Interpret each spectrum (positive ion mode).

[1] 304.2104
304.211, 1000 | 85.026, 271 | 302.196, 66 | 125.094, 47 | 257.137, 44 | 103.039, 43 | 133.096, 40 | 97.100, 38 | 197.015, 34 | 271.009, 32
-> Composition C15H30NO5+; not identified further. Eluted at 4.5 min.

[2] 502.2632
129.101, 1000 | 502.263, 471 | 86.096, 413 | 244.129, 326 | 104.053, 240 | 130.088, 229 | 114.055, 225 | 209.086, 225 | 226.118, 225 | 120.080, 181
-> Fragments with one fitting formula: 120.080 C8H10N+, 114.055 C5H8NO2+, 86.096 C5H12N+. Commonly read as 120.080 (phenylalanine immonium), 86.096 (leucine or isoleucine immonium), though other structures fit. Eluted at 4.4 min.

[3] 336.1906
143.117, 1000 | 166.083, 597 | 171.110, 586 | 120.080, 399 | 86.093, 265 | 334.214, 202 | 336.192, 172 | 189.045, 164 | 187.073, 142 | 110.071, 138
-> Ion C17H26N3O4+, likely [M+H]+ of C17H25N3O4; structure open. Eluted at 4.5 min.

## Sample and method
Sample origin: Mus musculus
Mass spectrometer: maXis
Health: autism spectrum disorder model
Data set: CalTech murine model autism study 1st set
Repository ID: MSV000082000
